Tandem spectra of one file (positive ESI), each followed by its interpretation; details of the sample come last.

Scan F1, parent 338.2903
81.0701 <28> [C6H9+], 89.0599 <100>, 109.1012 <30> [C8H13+], 133.0860 <46>, 133.1011 <26> [C10H13+], 195.1230 <52> [C8H19O5+], 271.1694 <22>, 275.2011 <30>, 289.1801 <42>, 303.1959 <30>, 303.2317 <24>, 321.1685 <28>, 321.2064 <29>, 321.2691 <41>
Annotation: [M+NH4]+ of C17H36O5; a weak lead is 2-[2-[2-(2-nonoxyethoxy)ethoxy]ethoxy]ethanol, CCCCCCCCCOCCOCCOCCOCCO or something close to it. RT = 9.9 min.
Ranked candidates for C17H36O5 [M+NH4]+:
- 2-[2-[2-(2-nonoxyethoxy)ethoxy]ethoxy]ethanol, CCCCCCCCCOCCOCCOCCOCCO (0.27)
- not listed (0.73)

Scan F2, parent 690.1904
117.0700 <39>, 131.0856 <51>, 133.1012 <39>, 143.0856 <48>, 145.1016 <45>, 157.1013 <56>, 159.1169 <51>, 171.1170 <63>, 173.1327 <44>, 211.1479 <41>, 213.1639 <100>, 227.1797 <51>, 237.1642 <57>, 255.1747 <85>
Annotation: Tentative formulas, best first: C23H41NNaO19S+ (score 0.11, explains 100%). By mass alone: 173.1327 C13H17+, 171.1170 C13H15+, 159.1169 C12H15+, 157.1013 C12H13+, 145.1016 C11H13+, 143.0856 C11H11+, 133.1012 C10H13+, 131.0856 C10H11+, 117.0700 C9H9+. RT = 9.8 min

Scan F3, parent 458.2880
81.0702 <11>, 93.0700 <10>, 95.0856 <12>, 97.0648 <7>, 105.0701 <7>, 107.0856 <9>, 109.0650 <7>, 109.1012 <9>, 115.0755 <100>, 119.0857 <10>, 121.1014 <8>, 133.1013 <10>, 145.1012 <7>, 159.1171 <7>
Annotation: Tentative formulas, best first: C20H45NO8P+ (score 0.18, explains 96%). By mass alone: 159.1171 C12H15+, 145.1012 C11H13+, 133.1013 C10H13+, 121.1014 C9H13+, 119.0857 C9H11+, 115.0755 C6H11O2+, 109.1012 C8H13+, 109.0650 C7H9O+, 107.0856 C8H11+, 105.0701 C8H9+, 97.0648 C6H9O+, 95.0856 C7H11+, 93.0700 C7H9+, 81.0702 C6H9+. RT = 10.1 min

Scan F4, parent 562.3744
86.0967 <4> [C5H12N+], 104.1071 <100> [C5H14NO+], 132.1021 <21> [C6H14NO2+], 178.1076 <5> [C7H16NO4+], 562.3745 <62> [C32H52NO7+ precursor]
Annotation: Best ion formula, uncertain: C32H52NO7+. RT = 9.7 min

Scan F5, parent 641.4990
79.0545 <39> [C6H7+], 81.0701 <88> [C6H9+], 93.0701 <51> [C7H9+], 95.0856 <100> [C7H11+], 105.0700 <60> [C8H9+], 107.0856 <47> [C8H11+], 109.1014 <56> [C8H13+], 119.0859 <44> [C9H11+], 121.1014 <88> [C9H13+], 131.0857 <42> [C10H11+], 133.1012 <50> [C10H13+], 135.1169 <66> [C10H15+], 145.1015 <37> [C11H13+], 149.1325 <43> [C11H17+]
Annotation: Likely formula C37H68O8 ([M+H]+, ion C37H69O8+). RT = 9.8 min

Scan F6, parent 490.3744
81.0702 <2>, 86.0966 <3> [C5H12N+], 93.0700 <2>, 95.0856 <3> [C7H11+], 104.1071 <74> [C5H14NO+], 109.1013 <2>, 121.1013 <2>, 132.1021 <16> [C6H14NO2+], 133.1013 <2>, 145.1014 <2>, 178.1075 <5> [C7H16NO4+], 185.1324 <2>, 192.1229 <2>, 490.3743 <100> [C26H52NO7+ precursor]
Annotation: Likely LDGCC 16:0, CCCCCCCCCCCCCCCC(=O)OCC(O)COC(OCC[N+](C)(C)C)C(=O)[O-] or a close isomer (C26H51NO7, [M+H]+). RT = 9.9 min.
Ranked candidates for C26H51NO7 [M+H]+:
- LDGCC 16:0, CCCCCCCCCCCCCCCC(=O)OCC(O)COC(OCC[N+](C)(C)C)C(=O)[O-] (0.79)
- not listed (0.21)

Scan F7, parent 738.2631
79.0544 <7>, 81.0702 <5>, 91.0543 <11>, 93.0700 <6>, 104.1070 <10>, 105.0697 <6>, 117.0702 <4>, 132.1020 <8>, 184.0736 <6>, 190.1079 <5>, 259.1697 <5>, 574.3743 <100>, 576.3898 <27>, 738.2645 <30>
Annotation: By mass alone: 132.1020 C6H14NO2+, 105.0697 C8H9+, 104.1070 C5H14NO+, 93.0700 C7H9+, 91.0543 C7H7+, 79.0544 C6H7+. RT = 10.1 min

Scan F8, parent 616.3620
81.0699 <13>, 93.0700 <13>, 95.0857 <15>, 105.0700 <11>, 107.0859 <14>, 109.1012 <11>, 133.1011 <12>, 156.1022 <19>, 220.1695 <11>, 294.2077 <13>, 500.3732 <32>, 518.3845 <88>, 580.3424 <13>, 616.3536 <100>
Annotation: Mass differences fit H3PO4 to 518.3845. By mass alone: 156.1022 C8H14NO2+, 133.1011 C10H13+, 109.1012 C8H13+, 107.0859 C8H11+, 105.0700 C8H9+, 95.0857 C7H11+, 93.0700 C7H9+, 81.0699 C6H9+. RT = 9.9 min

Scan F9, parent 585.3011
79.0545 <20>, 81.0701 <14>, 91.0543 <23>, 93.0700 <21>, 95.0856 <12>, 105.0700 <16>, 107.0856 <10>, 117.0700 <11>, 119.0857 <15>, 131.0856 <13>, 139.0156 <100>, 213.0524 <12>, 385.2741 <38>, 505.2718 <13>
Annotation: By mass alone: 131.0856 C10H11+, 119.0857 C9H11+, 117.0700 C9H9+, 107.0856 C8H11+, 105.0700 C8H9+, 95.0856 C7H11+, 93.0700 C7H9+, 91.0543 C7H7+, 81.0701 C6H9+, 79.0545 C6H7+. RT = 9.8 min

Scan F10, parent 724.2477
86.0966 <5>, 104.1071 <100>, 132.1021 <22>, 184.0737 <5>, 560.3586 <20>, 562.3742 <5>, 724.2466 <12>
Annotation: By mass alone: 132.1021 C6H14NO2+, 104.1071 C5H14NO+. RT = 9.9 min

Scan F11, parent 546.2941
81.0701 <8> [C6H9+], 83.0857 <4>, 85.1013 <8> [C6H13+], 95.0856 <16> [C7H11+], 97.1013 <5> [C7H13+], 109.1013 <11> [C8H13+], 111.1169 <5> [C8H15+], 123.1169 <6> [C9H15+], 137.1326 <4>, 191.0010 <3>, 211.2058 <23> [C14H27O+], 229.2165 <6> [C14H29O2+], 285.2426 <100> [C17H33O3+], 303.2533 <13> [C17H35O4+]
Annotation: Tentatively the lipid SQMG 14:0 (C23H44O11S, [M+NH4]+). RT = 10.0 min

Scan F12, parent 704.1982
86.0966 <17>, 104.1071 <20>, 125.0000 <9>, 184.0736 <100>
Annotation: By mass alone: 104.1071 C5H14NO+, 86.0966 C5H12N+. RT = 9.8 min

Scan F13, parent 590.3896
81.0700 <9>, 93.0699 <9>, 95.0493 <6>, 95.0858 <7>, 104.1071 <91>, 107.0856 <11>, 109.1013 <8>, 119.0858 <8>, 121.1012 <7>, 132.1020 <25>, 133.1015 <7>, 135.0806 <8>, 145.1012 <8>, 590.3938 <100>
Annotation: Tentative formulas, best first: C30H56NO10+ (score 0.68, explains 100%). Under C30H56NO10+: fragment formulas: 145.1012 C11H13+, 135.0806 C9H11O+, 133.1015 C10H13+, 121.1012 C9H13+, 119.0858 C9H11+, 109.1013 C8H13+, 107.0856 C8H11+, 95.0858 C7H11+, 95.0493 C6H7O+, 93.0699 C7H9+, 81.0700 C6H9+. RT = 10.0 min

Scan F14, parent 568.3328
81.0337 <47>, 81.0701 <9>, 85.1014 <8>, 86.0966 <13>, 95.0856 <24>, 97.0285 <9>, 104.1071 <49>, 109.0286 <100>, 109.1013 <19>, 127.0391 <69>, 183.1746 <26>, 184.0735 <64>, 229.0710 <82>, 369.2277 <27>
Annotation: By mass alone: 127.0391 C6H7O3+, 109.1013 C8H13+, 109.0286 C6H5O2+, 104.1071 C5H14NO+, 97.0285 C5H5O2+, 95.0856 C7H11+, 86.0966 C5H12N+, 85.1014 C6H13+, 81.0701 C6H9+, 81.0337 C5H5O+. RT = 9.9 min

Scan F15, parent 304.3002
91.0543 <44> [C7H7+], 212.2374 <27> [C14H30N+], 304.3000 <100> [C21H38N+ precursor]
Annotation: [M]+ of C21H38N: Benzododecinium, CCCCCCCCCCCC[N+](C)(C)Cc1ccccc1, or an isomer much like it. Class: Benzene and substituted derivatives. RT = 9.7 min.
Ranked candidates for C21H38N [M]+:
- Benzododecinium, CCCCCCCCCCCC[N+](C)(C)Cc1ccccc1 (0.97)
- not listed (0.03)

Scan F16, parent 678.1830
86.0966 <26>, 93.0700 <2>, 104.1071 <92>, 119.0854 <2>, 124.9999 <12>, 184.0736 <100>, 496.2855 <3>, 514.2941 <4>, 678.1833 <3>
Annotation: Tentative formulas, best first: C34H32NO14+ (score 0.34, explains 86%). By mass alone: 104.1071 C5H14NO+, 86.0966 C5H12N+. RT = 9.7 min

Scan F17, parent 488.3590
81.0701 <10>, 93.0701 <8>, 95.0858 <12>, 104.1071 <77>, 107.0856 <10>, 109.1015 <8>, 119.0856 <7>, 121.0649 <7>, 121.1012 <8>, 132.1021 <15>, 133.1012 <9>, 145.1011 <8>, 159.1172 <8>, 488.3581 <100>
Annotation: Tentative formulas, best first: C26H50NO7+ (score 0.80, explains 96%). Under C26H50NO7+: fragment formulas: 159.1172 C12H15+, 145.1011 C11H13+, 133.1012 C10H13+, 132.1021 C6H14NO2+, 121.1012 C9H13+, 121.0649 C8H9O+, 119.0856 C9H11+, 109.1015 C8H13+, 107.0856 C8H11+, 104.1071 C5H14NO+, 95.0858 C7H11+, 93.0701 C7H9+, 81.0701 C6H9+. RT = 9.7 min

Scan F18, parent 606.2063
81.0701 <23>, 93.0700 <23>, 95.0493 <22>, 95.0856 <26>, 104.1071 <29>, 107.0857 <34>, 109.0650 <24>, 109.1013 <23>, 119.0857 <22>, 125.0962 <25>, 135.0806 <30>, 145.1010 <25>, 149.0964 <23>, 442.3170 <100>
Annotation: By mass alone: 149.0964 C10H13O+, 145.1010 C11H13+, 135.0806 C9H11O+, 125.0962 C8H13O+, 119.0857 C9H11+, 109.1013 C8H13+, 109.0650 C7H9O+, 107.0857 C8H11+, 104.1071 C5H14NO+, 95.0856 C7H11+, 95.0493 C6H7O+, 93.0700 C7H9+, 81.0701 C6H9+. RT = 9.7 min

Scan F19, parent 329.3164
81.0701 <65> [C6H9+], 93.0700 <51> [C7H9+], 95.0857 <81> [C7H11+], 107.0857 <76> [C8H11+], 119.0856 <55> [C9H11+], 130.1591 <72> [C8H20N+], 184.1698 <68> [C11H22NO+], 269.1906 <79>, 276.2408 <61>, 297.1859 <97>, 311.1641 <52>, 311.2013 <56>, 312.2615 <100>, 329.3164 <52> [C19H41N2O2+ precursor]
Annotation: Best ion formula, uncertain: C19H41N2O2+. The call may need more than this one scan. RT = 9.8 min

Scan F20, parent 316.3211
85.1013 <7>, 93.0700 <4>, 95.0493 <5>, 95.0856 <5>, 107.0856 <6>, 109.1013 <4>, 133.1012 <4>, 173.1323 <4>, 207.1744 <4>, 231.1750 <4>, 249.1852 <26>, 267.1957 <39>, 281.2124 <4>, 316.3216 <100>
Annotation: Best ion formula, uncertain: C19H42NO2+. The call may need more than this one scan. RT = 10.0 min

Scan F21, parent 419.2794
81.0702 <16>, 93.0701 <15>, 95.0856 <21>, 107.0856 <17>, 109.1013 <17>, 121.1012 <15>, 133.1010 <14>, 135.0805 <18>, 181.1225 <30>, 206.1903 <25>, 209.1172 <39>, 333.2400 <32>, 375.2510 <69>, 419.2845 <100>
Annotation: By mass alone: 135.0805 C9H11O+, 133.1010 C10H13+, 121.1012 C9H13+, 109.1013 C8H13+, 107.0856 C8H11+, 95.0856 C7H11+, 93.0701 C7H9+, 81.0702 C6H9+. RT = 9.9 min

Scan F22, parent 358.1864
81.0702 <13> [C6H9+], 95.0857 <16> [C7H11+], 99.0442 <100> [C5H7O2+], 109.1013 <13> [C8H13+], 133.1015 <12> [C10H13+], 134.0714 <16>, 140.1435 <12>, 149.0964 <12> [C10H13O+], 211.1496 <13>, 246.1969 <36>, 269.1381 <13> [C14H21O5+], 312.3094 <65>, 340.3033 <16>, 341.1740 <12>
Annotation: Likely formula C17H24O7 ([M+NH4]+, ion C17H28NO7+). This scan alone may not settle the call. RT = 9.7 min

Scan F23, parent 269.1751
81.0701 <19> [C6H9+], 95.0856 <30> [C7H11+], 107.0857 <19> [C8H11+], 109.1013 <48> [C8H13+], 123.1170 <30> [C9H15+], 135.0807 <21> [C9H11O+], 135.1170 <18> [C10H15+], 149.1329 <25> [C11H17+], 185.0963 <24> [C13H13O+], 195.1380 <100> [C12H19O2+], 209.1329 <27>, 227.1430 <20>, 237.1491 <22> [C14H21O3+], 251.1431 <19>
Annotation: The ion is C15H25O4+. This scan alone may not settle the call. RT = 9.7 min

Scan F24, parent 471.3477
81.0702 <44> [C6H9+], 95.0857 <45> [C7H11+], 97.1014 <40> [C7H13+], 107.0857 <61> [C8H11+], 109.1014 <42> [C8H13+], 115.0755 <39> [C6H11O2+], 133.1013 <56> [C10H13+], 151.1119 <72> [C10H15O+], 152.1155 <76>, 179.1069 <71> [C11H15O2+], 180.1102 <100>, 357.2429 <42> [C23H33O3+], 383.2590 <47> [C25H35O3+], 453.3391 <63>
Annotation: Likely formula C30H46O4 ([M+H]+, ion C30H47O4+). RT = 9.9 min

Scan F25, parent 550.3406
81.0701 <30> [C6H9+], 95.0856 <22> [C7H11+], 109.1013 <13> [C8H13+], 123.1169 <16> [C9H15+], 137.1326 <53> [C10H17+], 155.1432 <47> [C10H19O+], 183.1381 <15> [C11H19O2+], 201.1482 <9> [C11H21O3+], 231.2110 <11> [C17H27+], 249.2217 <12> [C17H29O+], 267.2322 <19> [C17H31O2+], 295.2272 <14> [C18H31O3+], 417.3368 <40>, 435.3473 <100>
Annotation: Likely formula C27H48O8S ([M+NH4]+, ion C27H52NO8S+). RT = 10.0 min

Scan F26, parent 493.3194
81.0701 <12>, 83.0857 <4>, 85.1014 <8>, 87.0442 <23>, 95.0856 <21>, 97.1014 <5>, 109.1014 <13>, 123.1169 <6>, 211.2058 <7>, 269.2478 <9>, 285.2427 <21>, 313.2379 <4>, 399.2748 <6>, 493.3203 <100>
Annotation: Tentative formulas, best first: C25H49O7S+ (score 0.79, explains 100%). Top candidate: [M+H]+ of C25H48O7S. Under C25H49O7S+: peaks explained: 399.2748 C22H39O6+, 313.2379 C18H33O4+, 285.2427 C17H33O3+, 269.2478 C17H33O2+, 211.2058 C14H27O+, 123.1169 C9H15+, 109.1014 C8H13+, 97.1014 C7H13+, 95.0856 C7H11+, 87.0442 C4H7O2+, 85.1014 C6H13+, 83.0857 C6H11+, 81.0701 C6H9+. RT = 9.8 min

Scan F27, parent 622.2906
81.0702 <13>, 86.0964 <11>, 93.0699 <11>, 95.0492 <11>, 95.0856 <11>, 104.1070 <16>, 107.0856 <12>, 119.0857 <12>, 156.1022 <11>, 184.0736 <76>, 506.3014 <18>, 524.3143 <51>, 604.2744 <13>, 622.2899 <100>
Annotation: Tentative formulas, best first: C28H50NO10P2+ (score 0.21, explains 95%). Mass differences fit H3PO4 to 524.3143. By mass alone: 156.1022 C8H14NO2+, 119.0857 C9H11+, 107.0856 C8H11+, 104.1070 C5H14NO+, 95.0856 C7H11+, 95.0492 C6H7O+, 93.0699 C7H9+, 86.0964 C5H12N+, 81.0702 C6H9+. RT = 10.1 min

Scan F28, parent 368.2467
85.1014 <7> [C6H13+], 91.0544 <3>, 95.0857 <3>, 107.0855 <3>, 117.0547 <14> [C5H9O3+], 123.1170 <3>, 141.1276 <3>, 154.0170 <48> [C3H8NO4S+], 172.0278 <3>, 265.1433 <3>, 279.1595 <5>, 288.2901 <100> [C17H38NO2+], 291.1591 <4>, 368.2493 <3> [C17H38NO5S+ precursor]
Annotation: Likely formula C17H37NO5S ([M+H]+, ion C17H38NO5S+). RT = 10.1 min

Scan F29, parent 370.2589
111.0441 <2>, 153.0548 <4>, 181.0496 <3>, 191.1067 <2>, 209.1173 <68> [C12H17O3+], 237.1123 <100>, 251.1280 <2>, 269.1385 <37> [C14H21O5+], 293.1749 <23> [C17H25O4+], 325.2011 <41> [C18H29O5+]
Annotation: Best ion formula, uncertain: C20H36NO5+. RT = 10.0 min

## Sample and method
Source given for the study: Ocean Environmental Samples
Mass spectrometer: Q Exactive
Run details: method: Q Exactive LC-MS
Study: 220420 PlumesBlooms EnvMetabOrbi
